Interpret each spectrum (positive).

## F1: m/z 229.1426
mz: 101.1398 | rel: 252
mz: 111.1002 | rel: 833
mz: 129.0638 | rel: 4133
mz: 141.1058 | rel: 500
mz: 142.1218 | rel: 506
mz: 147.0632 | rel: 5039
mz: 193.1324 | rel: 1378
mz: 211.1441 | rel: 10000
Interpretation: Ion formula probably C12H21O4+. A better scan would help confirm this. Some main peaks are unassigned, so the spectrum may be mixed. Elutes at 6.4 min.

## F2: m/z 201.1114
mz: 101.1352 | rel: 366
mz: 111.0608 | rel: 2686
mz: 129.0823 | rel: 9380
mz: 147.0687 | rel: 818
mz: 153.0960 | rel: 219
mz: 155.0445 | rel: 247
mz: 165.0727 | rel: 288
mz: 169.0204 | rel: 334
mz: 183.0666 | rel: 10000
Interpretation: Ion formula probably C10H17O4+. A better scan would help confirm this. Some main peaks are unassigned, so the spectrum may be mixed. Elutes at 6.5 min.

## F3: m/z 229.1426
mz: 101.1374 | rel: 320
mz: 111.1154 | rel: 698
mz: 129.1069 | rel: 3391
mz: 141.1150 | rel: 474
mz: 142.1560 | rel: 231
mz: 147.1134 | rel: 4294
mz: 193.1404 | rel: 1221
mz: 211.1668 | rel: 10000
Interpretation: Ion formula probably C12H21O4+. A better scan would help confirm this. Some main peaks are unassigned, so the spectrum may be mixed. Elutes at 7.0 min.

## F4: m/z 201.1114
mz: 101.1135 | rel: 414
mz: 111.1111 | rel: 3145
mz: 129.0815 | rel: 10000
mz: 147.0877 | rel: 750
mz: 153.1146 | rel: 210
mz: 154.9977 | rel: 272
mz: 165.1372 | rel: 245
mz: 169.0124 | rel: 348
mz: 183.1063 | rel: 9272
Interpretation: Ion formula probably C10H17O4+. A better scan would help confirm this. Some main peaks are unassigned, so the spectrum may be mixed. Elutes at 7.0 min.

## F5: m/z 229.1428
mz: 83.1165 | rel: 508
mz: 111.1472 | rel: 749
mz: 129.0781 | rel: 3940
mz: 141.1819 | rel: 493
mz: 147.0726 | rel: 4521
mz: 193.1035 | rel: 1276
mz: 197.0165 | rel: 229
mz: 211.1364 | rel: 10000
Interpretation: Ion formula probably C12H21O4+. A better scan would help confirm this. Some main peaks are unassigned, so the spectrum may be mixed. Elutes at 7.8 min.

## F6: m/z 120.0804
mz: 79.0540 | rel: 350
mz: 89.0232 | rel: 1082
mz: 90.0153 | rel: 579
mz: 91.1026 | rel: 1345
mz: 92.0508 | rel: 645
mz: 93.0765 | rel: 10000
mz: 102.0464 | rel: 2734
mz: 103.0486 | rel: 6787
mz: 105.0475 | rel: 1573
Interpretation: Ion formula probably C8H10N+. A better scan would help confirm this. Some main peaks are unassigned, so the spectrum may be mixed. Elutes at 7.9 min.

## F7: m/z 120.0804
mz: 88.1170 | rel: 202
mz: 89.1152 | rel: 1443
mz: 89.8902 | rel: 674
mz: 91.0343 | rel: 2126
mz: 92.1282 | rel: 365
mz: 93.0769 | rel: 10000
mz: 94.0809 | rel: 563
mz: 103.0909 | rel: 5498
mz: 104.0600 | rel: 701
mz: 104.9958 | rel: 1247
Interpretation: Ion formula probably C8H10N+. A better scan would help confirm this. Some main peaks are unassigned, so the spectrum may be mixed. Elutes at 8.3 min.

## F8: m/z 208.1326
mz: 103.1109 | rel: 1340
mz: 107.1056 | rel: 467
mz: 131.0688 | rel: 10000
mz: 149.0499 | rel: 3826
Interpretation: Ion formula probably C12H18NO2+. A better scan would help confirm this. Some main peaks are unassigned, so the spectrum may be mixed. Elutes at 8.4 min.

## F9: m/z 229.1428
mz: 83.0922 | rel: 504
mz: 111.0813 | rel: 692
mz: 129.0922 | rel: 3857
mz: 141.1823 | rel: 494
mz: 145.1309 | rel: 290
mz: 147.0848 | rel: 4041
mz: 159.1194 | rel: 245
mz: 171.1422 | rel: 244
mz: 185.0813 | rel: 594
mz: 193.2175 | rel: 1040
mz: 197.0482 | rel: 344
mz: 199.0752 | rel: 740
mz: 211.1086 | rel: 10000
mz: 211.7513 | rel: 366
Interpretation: Ion formula probably C12H21O4+. A better scan would help confirm this. Some main peaks are unassigned, so the spectrum may be mixed. Elutes at 8.4 min.

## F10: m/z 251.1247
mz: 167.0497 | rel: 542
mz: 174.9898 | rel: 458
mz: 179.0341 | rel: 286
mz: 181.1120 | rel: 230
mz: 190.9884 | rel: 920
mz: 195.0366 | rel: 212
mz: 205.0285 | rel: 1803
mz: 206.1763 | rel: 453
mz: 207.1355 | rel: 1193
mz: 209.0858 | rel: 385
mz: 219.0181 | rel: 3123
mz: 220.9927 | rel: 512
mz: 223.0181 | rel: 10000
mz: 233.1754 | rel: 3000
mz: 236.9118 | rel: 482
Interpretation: Ion formula probably C12H20NaO4+. Another ion of the same compound would help confirm this. Some main peaks are unassigned, so the spectrum may be mixed. Elutes at 8.5 min.

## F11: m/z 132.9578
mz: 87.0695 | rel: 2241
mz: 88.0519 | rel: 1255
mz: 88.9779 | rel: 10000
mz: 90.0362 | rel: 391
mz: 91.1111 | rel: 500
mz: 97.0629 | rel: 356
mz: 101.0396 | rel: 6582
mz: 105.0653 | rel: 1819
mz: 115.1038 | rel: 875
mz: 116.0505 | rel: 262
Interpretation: Reads as inorganic or metal-containing ion. A better scan would help confirm this. Elutes at 8.6 min.

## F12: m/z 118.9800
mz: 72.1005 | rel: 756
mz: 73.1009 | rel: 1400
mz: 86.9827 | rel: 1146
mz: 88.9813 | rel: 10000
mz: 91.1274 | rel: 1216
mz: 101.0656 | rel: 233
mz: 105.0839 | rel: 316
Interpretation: Reads as inorganic or metal-containing ion. A better scan would help confirm this. Elutes at 8.7 min.

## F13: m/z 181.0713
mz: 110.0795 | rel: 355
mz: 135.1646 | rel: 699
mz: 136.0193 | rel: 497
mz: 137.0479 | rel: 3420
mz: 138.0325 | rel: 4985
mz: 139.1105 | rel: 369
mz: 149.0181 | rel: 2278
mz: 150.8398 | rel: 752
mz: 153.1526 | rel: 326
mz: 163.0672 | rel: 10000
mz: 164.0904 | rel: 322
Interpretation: Ion formula C7H9N4O2+; adduct and structure open. A better scan would help confirm this. Some main peaks are unassigned, so the spectrum may be mixed. Elutes at 8.7 min.

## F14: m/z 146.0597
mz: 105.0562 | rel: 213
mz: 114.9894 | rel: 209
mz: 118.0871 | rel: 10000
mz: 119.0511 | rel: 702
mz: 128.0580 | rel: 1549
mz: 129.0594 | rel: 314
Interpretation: Ion formula probably C9H8NO+. A better scan would help confirm this. Some main peaks are unassigned, so the spectrum may be mixed. Elutes at 9.0 min.

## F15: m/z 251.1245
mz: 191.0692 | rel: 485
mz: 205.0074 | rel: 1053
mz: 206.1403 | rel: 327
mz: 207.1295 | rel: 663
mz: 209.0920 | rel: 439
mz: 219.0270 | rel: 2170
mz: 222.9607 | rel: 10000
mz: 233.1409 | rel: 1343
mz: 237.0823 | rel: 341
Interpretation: Ion formula probably C12H20NaO4+. Another ion of the same compound would help confirm this. Some main peaks are unassigned, so the spectrum may be mixed. Elutes at 9.1 min.

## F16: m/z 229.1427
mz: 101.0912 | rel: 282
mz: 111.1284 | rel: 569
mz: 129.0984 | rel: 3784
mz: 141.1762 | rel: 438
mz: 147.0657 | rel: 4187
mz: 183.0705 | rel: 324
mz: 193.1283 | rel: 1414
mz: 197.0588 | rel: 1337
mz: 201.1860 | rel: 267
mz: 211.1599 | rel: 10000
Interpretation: Ion formula probably C12H21O4+. A better scan would help confirm this. Some main peaks are unassigned, so the spectrum may be mixed. Elutes at 9.1 min.

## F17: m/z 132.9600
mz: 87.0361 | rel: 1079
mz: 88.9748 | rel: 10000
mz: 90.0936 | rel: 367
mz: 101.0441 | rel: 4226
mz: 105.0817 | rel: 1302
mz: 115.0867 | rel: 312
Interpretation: Reads as inorganic or metal-containing ion. A better scan would help confirm this. Elutes at 9.4 min.

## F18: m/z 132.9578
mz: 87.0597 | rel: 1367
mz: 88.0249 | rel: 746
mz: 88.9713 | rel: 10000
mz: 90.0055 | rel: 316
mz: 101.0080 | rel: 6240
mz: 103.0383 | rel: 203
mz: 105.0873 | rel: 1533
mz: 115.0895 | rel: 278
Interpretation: Reads as inorganic or metal-containing ion. A better scan would help confirm this. Elutes at 9.5 min.

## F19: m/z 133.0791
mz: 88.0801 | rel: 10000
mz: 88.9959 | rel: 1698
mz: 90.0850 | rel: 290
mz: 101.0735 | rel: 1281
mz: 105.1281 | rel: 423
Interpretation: Ion formula probably C5H13N2S+. A better scan would help confirm this. Some main peaks are unassigned, so the spectrum may be mixed. Elutes at 9.6 min.

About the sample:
Sample origin: Homo sapiens
Instrument: LTQ Orbitrap Velos (Thermo Scientific)
Sample: material: maternal plasma
Data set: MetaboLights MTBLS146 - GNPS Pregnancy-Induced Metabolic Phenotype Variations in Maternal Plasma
Keywords: Homo sapiens
Accession: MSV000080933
